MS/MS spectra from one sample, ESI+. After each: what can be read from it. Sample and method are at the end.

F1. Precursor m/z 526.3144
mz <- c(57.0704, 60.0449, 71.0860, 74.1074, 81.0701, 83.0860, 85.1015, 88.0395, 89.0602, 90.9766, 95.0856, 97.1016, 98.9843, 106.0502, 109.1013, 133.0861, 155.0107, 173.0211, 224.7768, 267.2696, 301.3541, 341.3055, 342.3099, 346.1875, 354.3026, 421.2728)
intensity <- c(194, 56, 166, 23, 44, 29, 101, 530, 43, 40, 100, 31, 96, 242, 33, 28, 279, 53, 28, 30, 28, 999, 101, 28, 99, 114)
Tentatively the lipid LPS 18:0 (C24H48NO9P, [M+H]+). Estimated probability 0.69. Observed at 429 s.
Peak assignments: m/z 57.0704 C4H9+ | m/z 60.0449 C2H6NO+ | m/z 71.0860 C5H11+ | m/z 81.0701 C6H9+ | m/z 85.1015 C6H13+ | m/z 88.0395 C3H6NO2+ | m/z 89.0602 C4H9O2+ | m/z 95.0856 C7H11+ | m/z 98.9843 H4O4P+ | m/z 106.0502 C3H8NO3+ | m/z 155.0107 C3H8O5P+ | m/z 173.0211 C3H10O6P+ | m/z 341.3055 C21H41O3+ | m/z 421.2728 C21H42O6P+

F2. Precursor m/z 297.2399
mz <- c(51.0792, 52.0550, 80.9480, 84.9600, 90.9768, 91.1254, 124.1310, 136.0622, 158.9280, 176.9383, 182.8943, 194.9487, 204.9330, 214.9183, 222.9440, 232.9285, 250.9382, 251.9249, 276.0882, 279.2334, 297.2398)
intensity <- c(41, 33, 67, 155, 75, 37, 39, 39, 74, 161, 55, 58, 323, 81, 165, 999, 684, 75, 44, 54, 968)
Likely inorganic or metal-containing ion. Estimated probability 0.80. Observed at 429 s.

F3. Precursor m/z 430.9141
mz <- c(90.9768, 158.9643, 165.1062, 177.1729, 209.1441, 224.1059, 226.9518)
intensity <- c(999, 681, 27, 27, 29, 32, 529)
Probably not a sample metabolite as such: salt cluster ion, C6H6O12Na7+. Estimated probability 0.84. Observed at 431 s.

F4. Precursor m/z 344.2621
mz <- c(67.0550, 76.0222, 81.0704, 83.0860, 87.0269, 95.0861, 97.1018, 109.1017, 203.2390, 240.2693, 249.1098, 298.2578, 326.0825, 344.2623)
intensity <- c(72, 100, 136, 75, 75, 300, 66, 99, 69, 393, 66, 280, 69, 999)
Ion C19H38NO2S+, likely [M+H]+ of C19H37NO2S; structure open. Estimated probability 0.86. Observed at 432 s.
Ranked candidates for C19H37NO2S [M+H]+: CCCCCCCCCCCCCCCC1NC(C(=O)O)CS1 (in silico), p=0.21 | none of these, p=0.79
Peak assignments: m/z 67.0550 C5H7+ | m/z 76.0222 C2H6NS+ | m/z 81.0704 C6H9+ | m/z 83.0860 C6H11+ | m/z 87.0269 C4H7S+ | m/z 95.0861 C7H11+ | m/z 97.1018 C7H13+ | m/z 109.1017 C8H13+ | m/z 240.2693 C16H34N+ | m/z 298.2578 C18H36NS+ | m/z 344.2623 C19H38NO2S+ precursor

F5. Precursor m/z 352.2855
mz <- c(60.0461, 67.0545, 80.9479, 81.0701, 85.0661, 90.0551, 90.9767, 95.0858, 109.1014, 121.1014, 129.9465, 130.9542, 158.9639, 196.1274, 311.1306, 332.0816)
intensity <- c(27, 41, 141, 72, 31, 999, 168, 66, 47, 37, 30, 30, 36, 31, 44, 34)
Tentatively the lipid FA 18:2 amide of alanine (C21H37NO3, [M+H]+). Estimated probability 0.67. Observed at 432 s.
Peak assignments: m/z 67.0545 C5H7+ | m/z 81.0701 C6H9+ | m/z 90.0551 C3H8NO2+ | m/z 95.0858 C7H11+ | m/z 109.1014 C8H13+

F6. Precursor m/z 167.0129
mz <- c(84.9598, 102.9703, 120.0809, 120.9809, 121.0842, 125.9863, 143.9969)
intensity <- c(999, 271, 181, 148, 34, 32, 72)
Probably not a sample metabolite as such: calcium adduct ion, CaC5H7N2O2+. Estimated probability 0.86. Observed at 433 s.

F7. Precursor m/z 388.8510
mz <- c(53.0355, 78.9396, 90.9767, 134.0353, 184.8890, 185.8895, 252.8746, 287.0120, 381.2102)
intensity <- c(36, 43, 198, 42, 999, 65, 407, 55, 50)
Likely inorganic or metal-containing ion. Estimated probability 0.80. Observed at 434 s.

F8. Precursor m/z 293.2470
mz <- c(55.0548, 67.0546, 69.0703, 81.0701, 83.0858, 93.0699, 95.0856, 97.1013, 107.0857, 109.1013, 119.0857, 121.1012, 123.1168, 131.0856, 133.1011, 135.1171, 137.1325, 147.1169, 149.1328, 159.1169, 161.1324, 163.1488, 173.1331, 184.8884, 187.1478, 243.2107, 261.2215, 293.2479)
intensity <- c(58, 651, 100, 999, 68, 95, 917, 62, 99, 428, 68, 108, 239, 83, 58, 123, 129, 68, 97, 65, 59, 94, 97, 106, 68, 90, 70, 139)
Tentatively the lipid FA 18:3 methyl ester (C19H32O2, [M+H]+). Estimated probability 0.84. Observed at 435 s.
Peak assignments: m/z 55.0548 C4H7+ | m/z 67.0546 C5H7+ | m/z 69.0703 C5H9+ | m/z 81.0701 C6H9+ | m/z 83.0858 C6H11+ | m/z 93.0699 C7H9+ | m/z 95.0856 C7H11+ | m/z 97.1013 C7H13+ | m/z 107.0857 C8H11+ | m/z 109.1013 C8H13+ | m/z 119.0857 C9H11+ | m/z 121.1012 C9H13+ | m/z 123.1168 C9H15+ | m/z 131.0856 C10H11+ | m/z 133.1011 C10H13+ | m/z 135.1171 C10H15+ | m/z 137.1325 C10H17+ | m/z 147.1169 C11H15+ | m/z 149.1328 C11H17+ | m/z 159.1169 C12H15+ | m/z 161.1324 C12H17+ | m/z 163.1488 C12H19+ | m/z 243.2107 C18H27+ | m/z 261.2215 C18H29O+ | m/z 293.2479 C19H33O2+ precursor

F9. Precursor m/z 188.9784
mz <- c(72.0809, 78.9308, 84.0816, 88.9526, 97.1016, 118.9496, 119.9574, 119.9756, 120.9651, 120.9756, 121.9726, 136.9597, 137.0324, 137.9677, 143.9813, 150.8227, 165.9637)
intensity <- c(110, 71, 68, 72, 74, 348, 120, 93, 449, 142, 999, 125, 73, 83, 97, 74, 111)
Likely inorganic or metal-containing ion. Estimated probability 0.80. Observed at 435 s.

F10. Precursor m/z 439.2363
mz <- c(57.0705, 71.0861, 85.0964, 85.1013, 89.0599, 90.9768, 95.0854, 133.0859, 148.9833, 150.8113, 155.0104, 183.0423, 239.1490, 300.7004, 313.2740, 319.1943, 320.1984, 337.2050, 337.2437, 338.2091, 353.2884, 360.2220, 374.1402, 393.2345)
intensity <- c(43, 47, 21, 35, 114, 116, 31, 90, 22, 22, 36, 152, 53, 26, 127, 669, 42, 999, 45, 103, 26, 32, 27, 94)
Small ions: 133.0859 C6H13O3+, 89.0599 C4H9O2+. Formula candidates: C20H41O6P2+ (score 0.16, explains 82%). Observed at 438 s.

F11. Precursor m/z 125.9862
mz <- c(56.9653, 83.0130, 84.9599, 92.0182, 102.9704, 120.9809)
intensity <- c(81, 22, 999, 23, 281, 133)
Probably not a sample metabolite as such: calcium adduct ion, CaC3H4NO2+. Estimated probability 0.65. Observed at 439 s.

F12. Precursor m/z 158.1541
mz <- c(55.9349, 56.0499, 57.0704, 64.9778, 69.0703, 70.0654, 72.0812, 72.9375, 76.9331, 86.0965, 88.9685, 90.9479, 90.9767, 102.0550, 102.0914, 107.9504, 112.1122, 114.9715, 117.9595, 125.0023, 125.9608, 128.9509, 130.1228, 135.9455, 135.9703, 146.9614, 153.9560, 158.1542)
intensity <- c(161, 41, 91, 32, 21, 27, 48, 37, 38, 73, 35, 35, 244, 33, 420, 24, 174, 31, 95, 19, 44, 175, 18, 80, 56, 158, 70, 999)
Ion C9H20NO+, likely [M+H]+ of C9H19NO; structure open. Observed at 440 s.

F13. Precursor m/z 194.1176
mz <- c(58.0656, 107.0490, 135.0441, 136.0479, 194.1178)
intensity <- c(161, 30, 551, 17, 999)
[M]+ of C11H16NO2; best candidate, uncertain: (4-carboxyphenyl)methyl-trimethylazanium, C[N+](C)(C)Cc1ccc(C(=O)O)cc1. Estimated probability 0.58. Observed at 442 s.
Ranked candidates for C11H16NO2 [M]+: (4-carboxyphenyl)methyl-trimethylazanium, C[N+](C)(C)Cc1ccc(C(=O)O)cc1, p=0.58 | (3-carboxyphenyl)methyl-trimethylazanium, C[N+](C)(C)Cc1cccc(C(=O)O)c1, p=0.06 | none of these, p=0.36
Peak assignments: m/z 58.0656 C3H8N+ | m/z 107.0490 C7H7O+ | m/z 135.0441 C8H7O2+ | m/z 194.1178 C11H16NO2+ precursor

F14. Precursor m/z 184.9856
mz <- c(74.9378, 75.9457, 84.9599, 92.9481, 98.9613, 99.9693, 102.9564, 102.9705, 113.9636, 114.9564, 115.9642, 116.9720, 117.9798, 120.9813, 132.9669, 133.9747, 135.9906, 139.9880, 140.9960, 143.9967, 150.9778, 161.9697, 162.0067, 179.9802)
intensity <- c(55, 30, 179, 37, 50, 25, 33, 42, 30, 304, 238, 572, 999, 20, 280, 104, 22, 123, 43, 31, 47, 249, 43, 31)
Likely inorganic or metal-containing ion. Estimated probability 0.80. Observed at 443 s.

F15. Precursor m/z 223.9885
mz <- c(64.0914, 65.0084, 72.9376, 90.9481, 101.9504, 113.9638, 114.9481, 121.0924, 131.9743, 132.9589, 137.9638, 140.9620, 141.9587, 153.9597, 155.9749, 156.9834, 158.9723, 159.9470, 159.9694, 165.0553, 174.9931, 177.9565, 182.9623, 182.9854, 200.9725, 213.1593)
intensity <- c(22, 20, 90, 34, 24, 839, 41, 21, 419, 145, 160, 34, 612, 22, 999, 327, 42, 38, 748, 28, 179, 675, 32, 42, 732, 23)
Likely inorganic or metal-containing ion. Estimated probability 0.80. Observed at 443 s.

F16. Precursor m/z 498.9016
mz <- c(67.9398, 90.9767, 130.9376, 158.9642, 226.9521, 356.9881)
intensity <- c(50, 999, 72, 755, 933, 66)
Probably not a sample metabolite as such: salt cluster ion, C7H3O10F6Na6+. Estimated probability 0.96. Observed at 444 s.

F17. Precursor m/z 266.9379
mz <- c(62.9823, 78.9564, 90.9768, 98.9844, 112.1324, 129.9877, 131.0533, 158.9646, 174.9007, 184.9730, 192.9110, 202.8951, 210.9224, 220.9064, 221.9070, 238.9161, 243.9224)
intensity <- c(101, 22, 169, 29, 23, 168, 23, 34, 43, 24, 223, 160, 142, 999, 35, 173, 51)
Likely inorganic or metal-containing ion. Estimated probability 0.80. Observed at 444 s.

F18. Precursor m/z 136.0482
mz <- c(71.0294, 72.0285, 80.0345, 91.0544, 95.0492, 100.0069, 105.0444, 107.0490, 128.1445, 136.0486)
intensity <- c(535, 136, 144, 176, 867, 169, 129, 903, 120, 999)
Ion formula probably C4H7N3NaO+. This ion alone may not settle the call. Observed at 445 s.

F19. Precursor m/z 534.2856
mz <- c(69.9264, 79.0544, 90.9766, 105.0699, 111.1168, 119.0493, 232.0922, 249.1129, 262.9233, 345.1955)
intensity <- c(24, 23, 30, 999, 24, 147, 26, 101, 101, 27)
Formula candidates: C22H49NO9PS+ (score 0.81, explains 79%); C27H45NNaO6S+ (score 0.12, explains 78%). The first would be C22H48NO9PS as [M+H]+. Assuming C22H49NO9PS+: peaks explained: 249.1129 C14H17O4+, 119.0493 C8H7O+, 105.0699 C8H9+. Observed at 447 s.
